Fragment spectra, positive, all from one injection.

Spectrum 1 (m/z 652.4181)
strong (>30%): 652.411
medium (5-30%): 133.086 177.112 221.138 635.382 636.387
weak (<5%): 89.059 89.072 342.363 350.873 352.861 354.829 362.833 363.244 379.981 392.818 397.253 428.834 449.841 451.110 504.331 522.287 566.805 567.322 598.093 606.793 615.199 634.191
[M+NH4]+ of C28H58O15, probably HO-PEG14-OH, OCCOCCOCCOCCOCCOCCOCCOCCOCCOCCOCCOCCOCCOCCO. A better scan would help confirm this. Retention 3.0 min.
Ranked candidates for C28H58O15 [M+NH4]+: HO-PEG14-OH, OCCOCCOCCOCCOCCOCCOCCOCCOCCOCCOCCOCCOCCOCCO, p=0.76 | something else, p=0.24
Peak formulas, by exact mass: 652.411 C28H62NO15+ (precursor) | 635.382 C28H59O15+ loss of NH3 | 221.138 C10H21O5+ | 177.112 C8H17O4+ | 133.086 C6H13O3+ | 89.059 C4H9O2+

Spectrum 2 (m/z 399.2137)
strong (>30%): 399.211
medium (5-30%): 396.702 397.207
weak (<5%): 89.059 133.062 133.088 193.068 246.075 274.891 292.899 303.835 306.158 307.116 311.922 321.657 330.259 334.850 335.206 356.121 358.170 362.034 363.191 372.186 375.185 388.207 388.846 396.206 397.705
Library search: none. Formula: undetermined. Neutral losses: 2 H2O to 363.191. Retention 3.0 min.

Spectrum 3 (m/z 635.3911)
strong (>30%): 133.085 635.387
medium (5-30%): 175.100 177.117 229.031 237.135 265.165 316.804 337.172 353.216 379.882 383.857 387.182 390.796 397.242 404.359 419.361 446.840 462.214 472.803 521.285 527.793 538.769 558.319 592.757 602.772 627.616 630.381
Ion formula probably C28H59O15+. A better scan would help confirm this. Retention 3.0 min.

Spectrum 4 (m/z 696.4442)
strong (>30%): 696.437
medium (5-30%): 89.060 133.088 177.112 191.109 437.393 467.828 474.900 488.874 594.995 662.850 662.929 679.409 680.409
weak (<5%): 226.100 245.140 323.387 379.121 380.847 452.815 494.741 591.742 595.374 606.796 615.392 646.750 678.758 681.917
Ion formula probably C30H66NO16+. A better scan would help confirm this. Retention 3.1 min.

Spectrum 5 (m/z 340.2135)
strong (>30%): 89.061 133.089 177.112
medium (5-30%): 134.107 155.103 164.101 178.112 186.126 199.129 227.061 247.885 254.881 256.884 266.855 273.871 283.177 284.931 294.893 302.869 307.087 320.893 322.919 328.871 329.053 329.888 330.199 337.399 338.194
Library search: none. Candidate ion formulas, none certain: C18H30NO5+ (43% of fragment height). Retention 3.1 min.

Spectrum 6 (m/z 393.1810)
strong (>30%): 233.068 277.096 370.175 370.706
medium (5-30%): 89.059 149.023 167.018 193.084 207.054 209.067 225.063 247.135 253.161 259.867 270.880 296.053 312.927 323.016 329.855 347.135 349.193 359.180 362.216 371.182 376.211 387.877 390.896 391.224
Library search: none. Formula: undetermined. Neutral losses: CO2 to 349.193. Retention 3.1 min.

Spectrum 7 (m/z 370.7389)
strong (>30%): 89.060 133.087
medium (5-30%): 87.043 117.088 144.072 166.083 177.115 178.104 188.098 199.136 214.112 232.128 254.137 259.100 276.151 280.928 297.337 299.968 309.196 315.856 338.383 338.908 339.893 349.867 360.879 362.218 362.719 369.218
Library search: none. Formula: undetermined. Retention 3.2 min.

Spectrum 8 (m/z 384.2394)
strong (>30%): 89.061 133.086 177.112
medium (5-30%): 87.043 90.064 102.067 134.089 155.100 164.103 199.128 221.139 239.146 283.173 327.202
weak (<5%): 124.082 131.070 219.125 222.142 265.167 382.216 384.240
Ion formula probably C18H35NNaO6+. Another ion of the same compound would help confirm this. Retention 3.2 min.
Peak formulas, by exact mass: 384.240 C18H35NNaO6+ (precursor) | 239.146 C10H23O6+ | 221.139 C10H21O5+ | 199.128 C9H20NaO3+ | 177.112 C8H17O4+ | 133.086 C6H13O3+ | 89.061 C4H9O2+ | 87.043 C4H7O2+

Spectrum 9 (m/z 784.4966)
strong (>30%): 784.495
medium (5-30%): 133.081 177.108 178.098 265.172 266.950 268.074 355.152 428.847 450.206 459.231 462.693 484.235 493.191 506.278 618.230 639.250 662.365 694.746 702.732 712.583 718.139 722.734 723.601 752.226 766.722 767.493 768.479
Ion formula probably C34H74NO18+. A better scan would help confirm this. Retention 3.2 min.

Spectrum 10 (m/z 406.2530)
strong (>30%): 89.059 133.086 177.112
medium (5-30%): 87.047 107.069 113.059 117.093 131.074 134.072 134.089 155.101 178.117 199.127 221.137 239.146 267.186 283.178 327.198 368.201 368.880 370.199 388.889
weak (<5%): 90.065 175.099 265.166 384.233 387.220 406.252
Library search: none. Formula: undetermined. Retention 3.3 min.

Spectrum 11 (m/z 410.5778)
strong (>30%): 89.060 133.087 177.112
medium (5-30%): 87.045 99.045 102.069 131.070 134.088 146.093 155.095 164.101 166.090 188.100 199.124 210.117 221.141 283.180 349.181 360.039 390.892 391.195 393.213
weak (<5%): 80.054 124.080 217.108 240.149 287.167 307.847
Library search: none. Formula: undetermined. Retention 3.6 min.

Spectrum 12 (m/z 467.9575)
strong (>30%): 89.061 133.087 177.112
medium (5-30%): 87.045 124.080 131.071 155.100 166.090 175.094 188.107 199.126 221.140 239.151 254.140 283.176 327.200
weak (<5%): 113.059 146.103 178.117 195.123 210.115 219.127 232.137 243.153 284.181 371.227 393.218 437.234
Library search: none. Formula: undetermined. Retention 3.8 min.

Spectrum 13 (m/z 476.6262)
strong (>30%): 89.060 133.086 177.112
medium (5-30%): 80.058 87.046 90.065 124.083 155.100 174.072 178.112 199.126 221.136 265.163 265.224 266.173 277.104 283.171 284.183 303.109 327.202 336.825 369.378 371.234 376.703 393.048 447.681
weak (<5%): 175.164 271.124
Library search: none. Formula: undetermined. Retention 3.8 min.

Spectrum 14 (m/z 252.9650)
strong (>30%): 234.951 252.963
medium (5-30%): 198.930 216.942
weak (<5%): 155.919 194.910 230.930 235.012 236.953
Reads as inorganic or metal-containing ion. Retention 4.0 min.

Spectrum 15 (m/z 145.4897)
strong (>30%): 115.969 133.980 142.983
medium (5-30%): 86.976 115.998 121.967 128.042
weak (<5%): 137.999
Reads as inorganic or metal-containing ion. Retention 4.1 min.

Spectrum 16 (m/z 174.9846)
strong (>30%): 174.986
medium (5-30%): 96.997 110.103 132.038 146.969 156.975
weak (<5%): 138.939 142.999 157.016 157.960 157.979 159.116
Reads as inorganic or metal-containing ion. A better scan would help confirm this. Retention 4.2 min.

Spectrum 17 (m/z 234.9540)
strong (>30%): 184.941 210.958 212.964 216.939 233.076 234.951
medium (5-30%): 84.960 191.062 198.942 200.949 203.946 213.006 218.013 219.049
Reads as inorganic or metal-containing ion. A better scan would help confirm this. Retention 4.2 min.

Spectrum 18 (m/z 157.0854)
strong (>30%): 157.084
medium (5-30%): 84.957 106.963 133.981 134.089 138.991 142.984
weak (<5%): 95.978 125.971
Ion formula probably C6H14NaO3+. A better scan would help confirm this. Retention 4.3 min.

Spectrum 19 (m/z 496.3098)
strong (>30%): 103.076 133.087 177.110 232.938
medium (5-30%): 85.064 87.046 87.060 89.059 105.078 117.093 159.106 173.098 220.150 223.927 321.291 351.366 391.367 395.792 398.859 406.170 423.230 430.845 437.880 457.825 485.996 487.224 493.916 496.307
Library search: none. Formula: undetermined. Retention 4.3 min.

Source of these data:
Species: Homo sapiens
MS platform: maXis
Preparation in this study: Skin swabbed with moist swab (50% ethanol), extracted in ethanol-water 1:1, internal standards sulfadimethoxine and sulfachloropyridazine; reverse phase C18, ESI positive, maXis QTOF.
Material: facial skin swab
Extract: ethanol-water 1:1
Method: C18 reverse phase, ESI positive, maXis
Clinical group: healthy
Title: Shiseido skin samples
Tags: skin, beauty products
